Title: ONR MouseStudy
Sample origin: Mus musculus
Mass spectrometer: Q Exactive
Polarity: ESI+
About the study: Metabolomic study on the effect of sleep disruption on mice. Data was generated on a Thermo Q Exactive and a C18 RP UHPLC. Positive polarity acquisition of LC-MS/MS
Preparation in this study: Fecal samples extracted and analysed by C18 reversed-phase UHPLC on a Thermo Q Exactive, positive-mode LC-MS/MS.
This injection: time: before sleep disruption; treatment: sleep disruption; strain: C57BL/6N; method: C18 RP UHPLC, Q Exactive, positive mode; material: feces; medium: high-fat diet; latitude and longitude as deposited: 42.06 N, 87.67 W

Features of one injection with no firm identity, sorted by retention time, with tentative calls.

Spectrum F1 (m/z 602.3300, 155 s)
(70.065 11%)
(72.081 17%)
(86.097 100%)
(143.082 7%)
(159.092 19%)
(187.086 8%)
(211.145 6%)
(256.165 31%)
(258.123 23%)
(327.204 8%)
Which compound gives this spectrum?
Fragments: 258.123 C14H16N3O2+, 256.165 C12H22N3O3+, 159.092 C10H11N2+, 86.097 C5H12N+. C29H44N7O7+; most likely C29H43N7O7 as [M+H]+. No structure assigned. (p = 0.80).
Possible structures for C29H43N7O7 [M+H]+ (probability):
CC(C)CC(NC(=O)C(C)NC(=O)C(C)N)C(=O)NC(C)C(=O)NC(Cc1c[nH]c2ccccc12)C(=O)NC(C)C(=O)O (in silico) (0.17)
other (0.83)

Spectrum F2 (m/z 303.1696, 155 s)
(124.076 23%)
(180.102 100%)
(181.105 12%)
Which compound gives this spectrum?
Fragment formulas: 180.102 C10H14NO2+, 124.076 C7H10NO+. Tentative composition C17H23N2O3+. (p = 0.53)

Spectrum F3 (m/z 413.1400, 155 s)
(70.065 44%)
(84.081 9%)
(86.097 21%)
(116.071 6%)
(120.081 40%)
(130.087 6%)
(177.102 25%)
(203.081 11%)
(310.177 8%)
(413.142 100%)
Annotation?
Tentative formulas, best first: C14H25N2O12+, score 0.69. If right, neutral C14H24N2O12, [M+H]+. Low-mass fragments fit 120.081 C8H10N+, 86.097 C5H12N+, 70.065 C4H8N+. Often a marker: 120.081 (phenylalanine immonium), 86.097 (leucine or isoleucine immonium), 70.065 (proline immonium); isomers are possible.

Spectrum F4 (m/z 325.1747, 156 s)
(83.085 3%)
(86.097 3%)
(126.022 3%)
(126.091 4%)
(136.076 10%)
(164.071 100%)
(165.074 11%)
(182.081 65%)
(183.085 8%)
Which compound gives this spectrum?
Tentative composition C16H25N2O5+. Another ion of the same compound would help confirm this. (p = 0.51)

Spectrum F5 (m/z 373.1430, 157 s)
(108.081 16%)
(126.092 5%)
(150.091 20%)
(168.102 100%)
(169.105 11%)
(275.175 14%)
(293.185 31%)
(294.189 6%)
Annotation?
Tentative formulas, best first: C16H25N2O6S+, score 0.37. Losses from the precursor: SO3 to 293.185. Low-mass fragments fit 108.081 C7H10N+.

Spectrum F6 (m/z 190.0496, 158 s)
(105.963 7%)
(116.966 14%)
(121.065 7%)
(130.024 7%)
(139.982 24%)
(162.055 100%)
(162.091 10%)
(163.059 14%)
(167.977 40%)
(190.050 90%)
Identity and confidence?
Likely Kynurenic acid, O=C(O)c1cc(=O)c2ccccc2[nH]1 (C10H7NO3, [M+H]+). Class: Quinolines and derivatives. A better scan would help confirm this. (p = 0.78).
Possible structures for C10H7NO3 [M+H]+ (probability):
Kynurenic acid, O=C(O)c1cc(=O)c2ccccc2[nH]1 (0.78)
other (0.22)

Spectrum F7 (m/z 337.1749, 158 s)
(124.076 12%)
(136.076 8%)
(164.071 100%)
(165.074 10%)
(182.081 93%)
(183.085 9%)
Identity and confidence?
Tentative composition C17H25N2O5+. Another ion of the same compound would help confirm this. (p = 0.70)

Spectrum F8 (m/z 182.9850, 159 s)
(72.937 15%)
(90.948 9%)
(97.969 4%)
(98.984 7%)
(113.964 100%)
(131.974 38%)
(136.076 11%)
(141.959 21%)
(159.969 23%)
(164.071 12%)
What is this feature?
Likely inorganic or metal-containing ion. (p = 0.80)

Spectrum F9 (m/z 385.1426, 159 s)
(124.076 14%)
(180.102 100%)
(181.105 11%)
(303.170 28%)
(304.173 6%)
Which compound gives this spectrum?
Tentative formulas, best first: C17H25N2O6S+, score 0.27.

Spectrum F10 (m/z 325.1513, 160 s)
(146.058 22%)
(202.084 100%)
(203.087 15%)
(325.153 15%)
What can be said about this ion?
Main product ions: 202.084 C10H13NNaO2+, 146.058 C7H9NNaO+. C17H22N2NaO3+; most likely C17H22N2O3 as [M+Na]+. No structure assigned. (p = 0.71)

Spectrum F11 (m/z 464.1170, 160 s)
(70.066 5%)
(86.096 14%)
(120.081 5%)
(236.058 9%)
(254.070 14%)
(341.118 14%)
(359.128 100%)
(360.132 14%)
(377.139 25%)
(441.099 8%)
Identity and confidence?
Low-mass fragments fit 86.096 C5H12N+, 70.066 C4H8N+.

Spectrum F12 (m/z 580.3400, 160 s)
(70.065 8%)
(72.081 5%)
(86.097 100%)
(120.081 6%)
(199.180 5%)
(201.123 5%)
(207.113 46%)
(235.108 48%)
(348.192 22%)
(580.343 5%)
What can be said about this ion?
Tentative formulas, best first: C30H50N3O6S+, score 0.16. Low-mass fragments fit 120.081 C8H10N+, 86.097 C5H12N+, 70.065 C4H8N+. Often a marker: 86.097 (leucine or isoleucine immonium); isomers are possible.

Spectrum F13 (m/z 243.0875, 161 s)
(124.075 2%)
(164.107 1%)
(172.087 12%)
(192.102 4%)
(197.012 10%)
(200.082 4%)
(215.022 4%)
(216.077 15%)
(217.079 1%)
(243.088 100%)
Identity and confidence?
Likely lumichrome, Cc1cc2nc3[nH]c(=O)[nH]c(=O)c3nc2cc1C (C12H10N4O2, [M+H]+). Class: Pteridines and derivatives. (p = 0.89).
Possible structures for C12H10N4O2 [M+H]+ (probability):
lumichrome, Cc1cc2nc3[nH]c(=O)[nH]c(=O)c3nc2cc1C (0.89)
other (0.11)

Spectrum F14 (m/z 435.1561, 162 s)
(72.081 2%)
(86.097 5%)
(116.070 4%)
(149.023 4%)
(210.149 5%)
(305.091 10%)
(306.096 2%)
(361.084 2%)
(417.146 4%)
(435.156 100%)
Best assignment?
C19H28N2NaO6S+; most likely C19H28N2O6S as [M+Na]+. No structure assigned. A better scan would help confirm this. (p = 0.80).
Possible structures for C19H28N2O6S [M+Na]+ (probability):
CC(C)(CO)C(O)C(=O)NCCC(=O)NCCSC(=O)C(O)c1ccccc1 (in silico) (0.12)
CC(C)(CO)C(O)C(=O)NCCC(=O)NCCSC(=O)Cc1ccc(O)cc1 (in silico) (0.03)
other (0.85)

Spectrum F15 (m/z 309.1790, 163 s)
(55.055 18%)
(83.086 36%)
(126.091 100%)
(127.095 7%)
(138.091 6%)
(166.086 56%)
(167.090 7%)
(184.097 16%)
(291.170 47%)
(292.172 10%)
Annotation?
Tentative composition C14H26N2NaO4+. This spectrum alone may not be enough to confirm it. (p = 0.53)

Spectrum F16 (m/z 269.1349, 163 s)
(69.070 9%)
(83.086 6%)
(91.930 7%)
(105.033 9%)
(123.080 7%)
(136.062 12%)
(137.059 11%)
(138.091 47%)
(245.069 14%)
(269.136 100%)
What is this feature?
Tentative composition C12H22NaO5+. Another ion of the same compound would help confirm this.

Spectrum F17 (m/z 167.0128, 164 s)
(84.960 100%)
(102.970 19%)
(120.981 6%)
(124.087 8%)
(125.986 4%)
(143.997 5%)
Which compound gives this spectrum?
Likely inorganic or metal-containing ion. (p = 0.80)

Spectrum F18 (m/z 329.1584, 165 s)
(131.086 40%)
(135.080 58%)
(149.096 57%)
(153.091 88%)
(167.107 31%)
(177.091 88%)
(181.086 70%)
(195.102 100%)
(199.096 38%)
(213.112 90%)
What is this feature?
Losses from the precursor: C6H10O5 to 167.107, C6H12O6 to 149.096. Low-mass fragments fit 131.086 C10H11+.

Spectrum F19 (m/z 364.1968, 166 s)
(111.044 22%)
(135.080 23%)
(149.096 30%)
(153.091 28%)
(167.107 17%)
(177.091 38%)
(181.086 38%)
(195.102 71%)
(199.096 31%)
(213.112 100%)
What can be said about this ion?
Assigned ions: 213.112 C11H17O4+, 195.102 C11H15O3+. C16H30NO8+; most likely C16H26O8 as [M+NH4]+. No structure assigned. (p = 0.85)

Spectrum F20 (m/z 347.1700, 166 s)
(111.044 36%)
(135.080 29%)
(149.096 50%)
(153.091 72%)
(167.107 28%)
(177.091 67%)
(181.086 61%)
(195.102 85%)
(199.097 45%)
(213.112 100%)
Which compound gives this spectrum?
Tentative composition C16H27O8+. Another ion of the same compound would help confirm this. (p = 0.85)

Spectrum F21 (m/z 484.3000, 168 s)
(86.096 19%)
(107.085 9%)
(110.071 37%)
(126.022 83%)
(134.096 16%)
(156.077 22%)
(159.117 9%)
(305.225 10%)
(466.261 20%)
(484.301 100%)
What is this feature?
C24H42N3O7+; most likely C24H41N3O7 as [M+H]+. No structure assigned. Class: Carboxylic acids and derivatives. A better scan would help confirm this. (p = 0.76)

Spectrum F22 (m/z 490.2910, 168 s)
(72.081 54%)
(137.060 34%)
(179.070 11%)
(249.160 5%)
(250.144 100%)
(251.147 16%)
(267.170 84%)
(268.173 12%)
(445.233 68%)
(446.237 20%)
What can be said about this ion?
Fragments: 267.170 C14H23N2O3+, 250.144 C14H20NO3+. Tentative composition C26H40N3O6+. (p = 0.55)

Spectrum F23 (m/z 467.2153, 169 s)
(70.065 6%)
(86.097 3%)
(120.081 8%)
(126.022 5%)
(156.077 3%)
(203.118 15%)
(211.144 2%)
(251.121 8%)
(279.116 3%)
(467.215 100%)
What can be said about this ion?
C24H32N2NaO6+; most likely C24H32N2O6 as [M+Na]+. No structure assigned. Another ion of the same compound would help confirm this. (p = 0.75)

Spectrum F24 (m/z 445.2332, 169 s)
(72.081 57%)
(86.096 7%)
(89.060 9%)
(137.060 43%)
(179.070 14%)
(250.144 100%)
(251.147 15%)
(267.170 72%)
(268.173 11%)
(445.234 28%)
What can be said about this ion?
Fragments: 267.170 C14H23N2O3+, 250.144 C14H20NO3+, 179.070 C10H11O3+, 137.060 C8H9O2+, 86.096 C5H12N+, 72.081 C4H10N+. [M+H]+ of C24H32N2O6; best candidate, uncertain: JBIR-94, COc1cc(CCC(=O)NCCCCNC(=O)CCc2ccc(O)c(OC)c2)ccc1O. Class: Phenols. (p = 0.70).
Possible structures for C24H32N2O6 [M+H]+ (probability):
JBIR-94, COc1cc(CCC(=O)NCCCCNC(=O)CCc2ccc(O)c(OC)c2)ccc1O (0.70)
other (0.30)

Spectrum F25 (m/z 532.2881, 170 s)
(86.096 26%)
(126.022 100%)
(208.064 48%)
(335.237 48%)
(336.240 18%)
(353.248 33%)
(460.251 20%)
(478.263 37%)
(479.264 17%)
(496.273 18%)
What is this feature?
Low-mass fragments fit 86.096 C5H12N+. Often a marker: 86.096 (leucine or isoleucine immonium); isomers are possible.

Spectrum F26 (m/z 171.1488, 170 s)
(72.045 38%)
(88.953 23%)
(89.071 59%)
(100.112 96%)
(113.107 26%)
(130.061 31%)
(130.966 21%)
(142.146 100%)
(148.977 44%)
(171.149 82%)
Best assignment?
C9H19N2O+; most likely C9H18N2O as [M+H]+. No structure assigned. (p = 0.89).
Possible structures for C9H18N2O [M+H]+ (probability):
3-Cyclohexyl-1,1-dimethylurea, CN(C)C(=O)NC1CCCCC1 (0.32)
1-Cyclohexyl-3-ethylurea, CCNC(=O)NC1CCCCC1 (0.04)
other (0.64)

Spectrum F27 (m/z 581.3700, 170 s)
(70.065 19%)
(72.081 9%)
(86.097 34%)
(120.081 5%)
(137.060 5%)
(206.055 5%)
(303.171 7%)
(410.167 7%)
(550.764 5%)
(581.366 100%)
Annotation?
Low-mass fragments fit 86.097 C5H12N+, 72.081 C4H10N+, 70.065 C4H8N+. Often a marker: 86.097 (leucine or isoleucine immonium), 70.065 (proline immonium); isomers are possible.

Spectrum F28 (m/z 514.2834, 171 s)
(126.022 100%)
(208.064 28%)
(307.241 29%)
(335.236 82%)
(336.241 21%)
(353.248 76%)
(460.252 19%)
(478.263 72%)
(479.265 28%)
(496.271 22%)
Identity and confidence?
Fragment formulas: 478.263 C26H40NO5S+, 353.248 C24H33O2+, 335.236 C24H31O+, 126.022 C2H8NO3S+. [M+H]+ of C26H43NO7S; best candidate, uncertain: 7-oxo-taurodeoxycholate, CC(CCC(=O)NCCS(=O)(=O)O)C1CCC2C3C(=O)CC4CC(O)CCC4(C)C3CC(O)C12C. Class: Steroids and steroid derivatives. (p = 0.65).
Possible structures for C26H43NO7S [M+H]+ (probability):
7-oxo-taurodeoxycholate, CC(CCC(=O)NCCS(=O)(=O)O)C1CCC2C3C(=O)CC4CC(O)CCC4(C)C3CC(O)C12C (0.65)
other (0.35)

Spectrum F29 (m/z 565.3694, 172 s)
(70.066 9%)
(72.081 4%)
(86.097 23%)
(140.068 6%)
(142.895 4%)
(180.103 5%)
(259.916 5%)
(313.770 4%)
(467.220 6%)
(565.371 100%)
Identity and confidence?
Tentative composition C28H49N6O6+. Another ion of the same compound would help confirm this. (p = 0.59)

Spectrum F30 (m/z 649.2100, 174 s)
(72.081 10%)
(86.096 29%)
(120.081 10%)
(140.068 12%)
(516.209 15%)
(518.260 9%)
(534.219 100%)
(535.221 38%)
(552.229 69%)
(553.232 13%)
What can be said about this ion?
Low-mass fragments fit 120.081 C8H10N+, 86.096 C5H12N+, 72.081 C4H10N+. Often a marker: 86.096 (leucine or isoleucine immonium); isomers are possible.

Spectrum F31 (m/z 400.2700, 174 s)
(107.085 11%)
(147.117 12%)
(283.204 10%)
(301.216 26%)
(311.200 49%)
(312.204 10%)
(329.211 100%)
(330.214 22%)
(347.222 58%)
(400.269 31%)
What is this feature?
Main product ions: 347.222 C21H31O4+, 329.211 C21H29O3+. C21H38NO6+; most likely C21H34O6 as [M+NH4]+. No structure assigned. Class: Steroids and steroid derivatives. (p = 0.84)

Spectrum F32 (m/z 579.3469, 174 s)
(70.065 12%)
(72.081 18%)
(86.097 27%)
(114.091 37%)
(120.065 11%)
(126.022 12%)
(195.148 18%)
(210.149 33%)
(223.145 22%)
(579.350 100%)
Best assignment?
Low-mass fragments fit 86.097 C5H12N+, 72.081 C4H10N+, 70.065 C4H8N+. Often a marker: 86.097 (leucine or isoleucine immonium), 70.065 (proline immonium); isomers are possible.

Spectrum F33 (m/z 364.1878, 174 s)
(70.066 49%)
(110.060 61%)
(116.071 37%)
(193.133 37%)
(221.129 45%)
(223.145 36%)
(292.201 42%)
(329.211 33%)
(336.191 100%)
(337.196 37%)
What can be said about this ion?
Low-mass fragments fit 116.071 C5H10NO2+, 110.060 C6H8NO+, 70.066 C4H8N+. Often a marker: 70.066 (proline immonium); isomers are possible.

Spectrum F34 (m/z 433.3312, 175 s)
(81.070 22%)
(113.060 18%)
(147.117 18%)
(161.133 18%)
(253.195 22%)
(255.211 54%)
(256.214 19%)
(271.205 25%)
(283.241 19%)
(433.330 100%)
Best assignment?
Low-mass fragments fit 161.133 C12H17+, 147.117 C11H15+, 81.070 C6H9+.
